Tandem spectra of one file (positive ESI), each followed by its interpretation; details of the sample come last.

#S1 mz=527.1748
[181.0498,100.0%] C9H9O4+
[185.0826,19.5%] C9H13O4+
[325.0908,15.9%] C15H17O8+
[343.1003,13.3%] C15H19O9+
[182.0520,9.0%]
[319.1533,8.1%] C18H23O5+
[199.0607,6.1%] C9H11O5+
[109.0264,5.2%]
[283.1443,4.6%]
[200.0687,4.3%]
Result: [M+H]+ of C24H30O13; a weak lead is COc1cc(C(=O)OCC2OC(Oc3cc(OC)c(OC)c(OC)c3)C(O)C(O)C2O)cc(OC)c1O or something close to it. Class: Tannins. Estimated probability 0.52. Observed at 3.3 min.
Candidates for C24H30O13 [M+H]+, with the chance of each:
  COc1cc(C(=O)OCC2OC(Oc3cc(OC)c(OC)c(OC)c3)C(O)C(O)C2O)cc(OC)c1O 0.12
  COc1cc(OC)c(OC2OC(COC(=O)c3cc(OC)c(O)c(OC)c3)C(O)C(O)C2O)c(OC)c1 (in silico) 0.04
  none of these 0.84

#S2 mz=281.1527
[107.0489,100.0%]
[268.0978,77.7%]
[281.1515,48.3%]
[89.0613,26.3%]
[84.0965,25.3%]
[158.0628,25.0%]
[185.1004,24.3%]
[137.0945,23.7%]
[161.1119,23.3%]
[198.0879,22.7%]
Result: Ion formula C19H21O2+; adduct and structure open. A better scan would help confirm this. Some main peaks are unassigned, so the spectrum may be mixed. Observed at 3.3 min.

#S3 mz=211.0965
[149.0600,100.0%] C9H9O2+
[105.0336,27.5%] C7H5O+
[150.0673,14.3%]
[193.1202,13.9%]
[192.0961,10.2%]
[208.0860,10.0%]
[211.0951,9.2%] precursor
[82.9047,9.0%]
[168.9551,8.5%]
[135.0820,8.2%] C9H11O+
Result: C11H15O4+; most likely C11H14O4 as [M+H]+. No structure assigned. Estimated probability 0.78. Observed at 3.7 min.
Candidates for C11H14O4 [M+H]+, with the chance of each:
  2-(2-Hydroxyethoxy)ethyl benzoate, O=C(OCCOCCO)c1ccccc1 0.29
  3-(2,3-dihydro-1,4-benzodioxin-6-yl)propane-1,1-diol, OC(O)CCc1ccc2c(c1)OCCO2 0.03
  none of these 0.68

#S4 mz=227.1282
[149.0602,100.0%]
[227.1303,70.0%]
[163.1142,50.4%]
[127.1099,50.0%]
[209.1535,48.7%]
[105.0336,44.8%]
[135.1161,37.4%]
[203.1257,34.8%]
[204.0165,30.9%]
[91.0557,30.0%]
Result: Tentative composition C12H19O4+. Some main peaks are unassigned, so the spectrum may be mixed. Observed at 3.8 min.

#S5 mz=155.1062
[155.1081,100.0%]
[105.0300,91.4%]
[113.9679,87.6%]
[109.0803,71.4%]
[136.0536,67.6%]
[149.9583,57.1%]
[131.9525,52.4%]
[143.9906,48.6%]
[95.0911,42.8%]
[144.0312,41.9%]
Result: Tentative composition C9H15O2+. A better scan would help confirm this. Some main peaks are unassigned, so the spectrum may be mixed. Observed at 3.9 min.

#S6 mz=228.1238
[149.0601,100.0%] C9H9O2+
[105.0330,42.8%] C7H5O+
[211.0964,25.5%] C11H15O4+
[150.0636,19.6%]
[212.1022,11.6%]
[209.1158,11.3%]
[158.0805,8.6%] C7H12NO3+
[198.0915,8.6%]
[120.0866,8.4%]
[189.1365,8.1%]
Result: Tentative composition C11H18NO4+. Estimated probability 0.82. Observed at 3.4 min.
Candidates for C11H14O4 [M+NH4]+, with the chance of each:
  2-(2-Hydroxyethoxy)ethyl benzoate, O=C(OCCOCCO)c1ccccc1 0.20
  none of these 0.80

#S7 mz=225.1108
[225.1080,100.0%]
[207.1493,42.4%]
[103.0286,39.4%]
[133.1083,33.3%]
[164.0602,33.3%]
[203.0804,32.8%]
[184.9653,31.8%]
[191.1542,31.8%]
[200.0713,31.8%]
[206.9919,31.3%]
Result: Tentative composition C10H18NaO4+. This ion alone may not settle the call. Some main peaks are unassigned, so the spectrum may be mixed. Observed at 3.7 min.

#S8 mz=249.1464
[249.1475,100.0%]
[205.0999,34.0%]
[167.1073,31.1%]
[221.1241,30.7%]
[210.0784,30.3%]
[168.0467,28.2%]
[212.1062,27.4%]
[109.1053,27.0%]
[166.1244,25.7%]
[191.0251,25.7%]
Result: Ion formula C13H22NaO3+; adduct and structure open. This ion alone may not settle the call. Some main peaks are unassigned, so the spectrum may be mixed. Observed at 3.6 min.

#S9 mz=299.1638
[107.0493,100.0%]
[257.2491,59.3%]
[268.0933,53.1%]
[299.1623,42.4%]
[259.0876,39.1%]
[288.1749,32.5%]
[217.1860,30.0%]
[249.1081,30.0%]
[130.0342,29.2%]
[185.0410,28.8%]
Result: Tentative composition C19H23O3+. A better scan would help confirm this. Some main peaks are unassigned, so the spectrum may be mixed. Observed at 3.2 min.

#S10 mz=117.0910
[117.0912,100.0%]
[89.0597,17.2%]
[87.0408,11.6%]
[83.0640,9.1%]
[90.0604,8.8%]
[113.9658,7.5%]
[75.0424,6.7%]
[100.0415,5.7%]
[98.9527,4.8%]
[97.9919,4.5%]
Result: C6H13O2+; most likely C6H12O2 as [M+H]+. No structure assigned. Observed at 3.5 min.

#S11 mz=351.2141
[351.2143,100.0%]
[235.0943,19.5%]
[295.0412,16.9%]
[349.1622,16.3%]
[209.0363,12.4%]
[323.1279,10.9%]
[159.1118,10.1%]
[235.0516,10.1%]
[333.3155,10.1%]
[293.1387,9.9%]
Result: Tentative composition C18H32NaO5+. This ion alone may not settle the call. Observed at 3.5 min.

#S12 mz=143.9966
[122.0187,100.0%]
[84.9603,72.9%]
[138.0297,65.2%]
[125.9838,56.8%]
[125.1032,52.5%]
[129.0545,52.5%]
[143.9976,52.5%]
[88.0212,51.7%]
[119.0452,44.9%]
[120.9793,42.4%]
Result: Likely inorganic or metal-containing ion. A better scan would help confirm this. Estimated probability 0.69. Observed at 4.0 min.

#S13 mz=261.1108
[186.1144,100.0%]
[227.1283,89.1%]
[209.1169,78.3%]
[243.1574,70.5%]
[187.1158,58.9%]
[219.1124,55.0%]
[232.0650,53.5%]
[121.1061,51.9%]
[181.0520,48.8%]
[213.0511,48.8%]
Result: Tentative composition C13H18NaO4+. This ion alone may not settle the call. Some main peaks are unassigned, so the spectrum may be mixed. Observed at 3.4 min.

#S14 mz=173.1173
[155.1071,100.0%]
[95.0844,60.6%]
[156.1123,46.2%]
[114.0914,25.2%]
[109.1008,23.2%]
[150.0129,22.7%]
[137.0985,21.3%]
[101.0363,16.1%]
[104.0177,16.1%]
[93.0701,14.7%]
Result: C9H17O3+; most likely C9H16O3 as [M+H]+. No structure assigned. Observed at 3.8 min.

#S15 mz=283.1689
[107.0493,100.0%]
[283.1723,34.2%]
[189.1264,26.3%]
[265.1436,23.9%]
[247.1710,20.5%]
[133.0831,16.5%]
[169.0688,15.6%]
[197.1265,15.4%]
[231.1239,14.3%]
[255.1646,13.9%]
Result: Tentative composition C19H23O2+. Some main peaks are unassigned, so the spectrum may be mixed. Observed at 3.8 min.

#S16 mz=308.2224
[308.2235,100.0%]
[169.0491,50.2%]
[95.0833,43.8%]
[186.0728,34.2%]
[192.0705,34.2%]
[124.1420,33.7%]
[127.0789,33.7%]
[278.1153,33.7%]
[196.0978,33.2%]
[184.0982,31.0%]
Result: Tentative composition C18H30NO3+. A better scan would help confirm this. Some main peaks are unassigned, so the spectrum may be mixed. Observed at 3.8 min.

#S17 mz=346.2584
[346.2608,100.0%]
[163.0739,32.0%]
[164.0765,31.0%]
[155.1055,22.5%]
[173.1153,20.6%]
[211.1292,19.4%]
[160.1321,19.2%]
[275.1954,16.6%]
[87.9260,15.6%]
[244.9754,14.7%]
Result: Tentative composition C18H36NO5+. A better scan would help confirm this. Some main peaks are unassigned, so the spectrum may be mixed. Observed at 3.7 min.

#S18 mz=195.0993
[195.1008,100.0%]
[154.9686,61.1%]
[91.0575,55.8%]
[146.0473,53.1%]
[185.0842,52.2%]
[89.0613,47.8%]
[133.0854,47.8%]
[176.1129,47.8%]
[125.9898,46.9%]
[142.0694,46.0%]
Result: Tentative composition C9H16NaO3+. This ion alone may not settle the call. Some main peaks are unassigned, so the spectrum may be mixed. Observed at 3.9 min.

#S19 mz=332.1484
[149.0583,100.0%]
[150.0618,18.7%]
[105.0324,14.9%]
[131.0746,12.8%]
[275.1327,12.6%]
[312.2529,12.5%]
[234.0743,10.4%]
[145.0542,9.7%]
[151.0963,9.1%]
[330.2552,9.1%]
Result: Tentative composition C18H22NO5+. A better scan would help confirm this. Observed at 3.9 min.

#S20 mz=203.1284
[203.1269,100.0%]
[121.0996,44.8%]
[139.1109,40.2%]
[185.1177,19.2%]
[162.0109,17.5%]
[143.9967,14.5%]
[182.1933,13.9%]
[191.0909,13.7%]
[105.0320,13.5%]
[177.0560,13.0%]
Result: Ion formula C10H19O4+; adduct and structure open. Some main peaks are unassigned, so the spectrum may be mixed. Observed at 3.6 min.

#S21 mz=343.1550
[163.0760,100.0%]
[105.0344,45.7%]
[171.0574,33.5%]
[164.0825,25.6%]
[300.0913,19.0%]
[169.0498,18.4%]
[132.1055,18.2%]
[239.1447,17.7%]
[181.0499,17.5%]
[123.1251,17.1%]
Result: C20H23O5+; most likely C20H22O5 as [M+H]+. No structure assigned. Some main peaks are unassigned, so the spectrum may be mixed. Observed at 3.3 min.

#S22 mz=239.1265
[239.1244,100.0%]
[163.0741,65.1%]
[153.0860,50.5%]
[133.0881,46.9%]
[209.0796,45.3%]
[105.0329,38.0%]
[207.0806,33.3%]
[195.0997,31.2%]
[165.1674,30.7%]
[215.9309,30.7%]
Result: Not annotated. Observed at 4.0 min.

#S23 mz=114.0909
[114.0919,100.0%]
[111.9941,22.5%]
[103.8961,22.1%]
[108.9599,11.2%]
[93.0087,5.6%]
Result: Tentative composition C6H12NO+. A better scan would help confirm this. Observed at 3.5 min.

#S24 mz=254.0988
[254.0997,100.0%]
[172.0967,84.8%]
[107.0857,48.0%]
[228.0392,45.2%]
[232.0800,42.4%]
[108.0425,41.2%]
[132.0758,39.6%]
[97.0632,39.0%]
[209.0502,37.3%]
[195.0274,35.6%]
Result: Tentative composition C10H17NNaO5+. A better scan would help confirm this. Some main peaks are unassigned, so the spectrum may be mixed. Observed at 3.5 min.

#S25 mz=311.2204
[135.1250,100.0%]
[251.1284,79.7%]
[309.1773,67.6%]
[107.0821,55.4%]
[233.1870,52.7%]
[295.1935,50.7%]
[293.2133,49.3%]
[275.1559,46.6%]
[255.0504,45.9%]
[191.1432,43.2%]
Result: Ion formula C18H31O4+; adduct and structure open. A better scan would help confirm this. Some main peaks are unassigned, so the spectrum may be mixed. Observed at 3.9 min.

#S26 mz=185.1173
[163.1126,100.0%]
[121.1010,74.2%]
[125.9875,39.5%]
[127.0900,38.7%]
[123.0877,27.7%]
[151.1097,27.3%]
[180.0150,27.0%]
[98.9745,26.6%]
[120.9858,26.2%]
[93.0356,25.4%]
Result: Tentative composition C10H17O3+. Some main peaks are unassigned, so the spectrum may be mixed. Observed at 3.6 min.

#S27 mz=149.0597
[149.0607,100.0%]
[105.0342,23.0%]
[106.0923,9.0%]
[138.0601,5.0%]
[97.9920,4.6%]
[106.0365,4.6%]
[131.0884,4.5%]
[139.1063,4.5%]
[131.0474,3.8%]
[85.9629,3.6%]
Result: C9H9O2+; most likely C9H8O2 as [M+H]+. No structure assigned. Observed at 3.3 min.

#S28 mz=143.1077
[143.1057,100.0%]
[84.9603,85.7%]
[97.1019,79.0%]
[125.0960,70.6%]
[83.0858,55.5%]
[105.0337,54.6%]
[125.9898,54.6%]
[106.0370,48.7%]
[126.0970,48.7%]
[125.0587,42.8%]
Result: Ion formula C8H15O2+; adduct and structure open. Some main peaks are unassigned, so the spectrum may be mixed. Observed at 3.5 min.

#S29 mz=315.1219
[149.0602,100.0%] C9H9O2+
[105.0336,46.0%] C7H5O+
[107.0496,19.8%] C7H7O+
[150.0622,18.8%]
[313.1212,11.0%]
[178.0707,10.2%]
[295.1813,9.9%]
[82.9952,9.4%]
[85.0308,8.1%]
[86.0993,8.1%]
Result: [M+H]+ of C18H18O5; a weak lead is Diethylene glycol dibenzoate, O=C(OCCOCCOC(=O)c1ccccc1)c1ccccc1 or something close to it. Estimated probability 0.57. Observed at 3.7 min.
Candidates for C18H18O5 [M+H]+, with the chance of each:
  Diethylene glycol dibenzoate, O=C(OCCOCCOC(=O)c1ccccc1)c1ccccc1 0.43
  none of these 0.57

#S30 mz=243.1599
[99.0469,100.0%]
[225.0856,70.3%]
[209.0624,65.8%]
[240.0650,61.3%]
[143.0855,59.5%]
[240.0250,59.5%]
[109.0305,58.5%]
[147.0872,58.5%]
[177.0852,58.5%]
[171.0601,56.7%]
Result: Tentative composition C13H23O4+. A better scan would help confirm this. Some main peaks are unassigned, so the spectrum may be mixed. Observed at 3.8 min.

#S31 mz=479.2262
[107.0495,100.0%] C7H7O+
[187.1132,64.2%] C13H15O+
[281.1520,64.2%] C19H21O2+
[149.0581,47.1%]
[121.0651,40.0%] C8H9O+
[283.1660,36.1%]
[173.0969,33.2%] C12H13O+
[147.0806,31.1%] C10H11O+
[133.0639,26.8%] C9H9O+
[108.0537,24.2%]
Result: Tentative composition C25H35O9+. Estimated probability 0.57. Observed at 3.3 min.
Candidates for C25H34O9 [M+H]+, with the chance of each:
  OCC1OC(OC(CCc2ccc(O)cc2)CC(O)CCc2ccc(O)cc2)C(O)C(O)C1O 0.20
  OCC1OC(OC(CCc2ccc(O)cc2)C(O)CCCc2ccc(O)cc2)C(O)C(O)C1O 0.05
  OCC1OC(OC(CCCCc2ccc(O)c(O)c2)CCc2ccc(O)cc2)C(O)C(O)C1O 0.04
  none of these 0.71

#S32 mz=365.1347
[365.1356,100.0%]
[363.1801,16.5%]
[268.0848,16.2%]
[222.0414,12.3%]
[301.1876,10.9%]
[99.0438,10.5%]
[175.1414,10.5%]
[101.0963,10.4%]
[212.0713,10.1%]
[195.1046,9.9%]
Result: Tentative composition C20H22NaO5+. This ion alone may not settle the call. Observed at 3.8 min.

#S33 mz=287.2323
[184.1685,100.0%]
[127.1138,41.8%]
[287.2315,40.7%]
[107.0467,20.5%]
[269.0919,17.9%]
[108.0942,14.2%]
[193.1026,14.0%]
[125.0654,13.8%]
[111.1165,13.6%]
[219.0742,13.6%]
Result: Tentatively carboxymethyl-dimethyl-[3-(octanoylamino)propyl]azanium, CCCCCCCC(=O)NCCC[N+](C)(C)CC(=O)[O-] (C15H30N2O3, [M+H]+). Some main peaks are unassigned, so the spectrum may be mixed. Observed at 3.3 min.

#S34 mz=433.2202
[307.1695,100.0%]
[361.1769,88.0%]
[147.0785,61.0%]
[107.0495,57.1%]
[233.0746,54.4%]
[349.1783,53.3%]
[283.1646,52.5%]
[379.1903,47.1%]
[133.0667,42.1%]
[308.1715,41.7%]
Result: Tentative composition C24H33O7+. A better scan would help confirm this. Some main peaks are unassigned, so the spectrum may be mixed. Observed at 3.7 min.

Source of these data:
Source: Homo sapiens
Mass spectrometer: maXis (Bruker Daltonics maXis series)
Preparation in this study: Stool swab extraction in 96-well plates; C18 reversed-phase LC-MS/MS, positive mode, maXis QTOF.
Material: human stool
Project: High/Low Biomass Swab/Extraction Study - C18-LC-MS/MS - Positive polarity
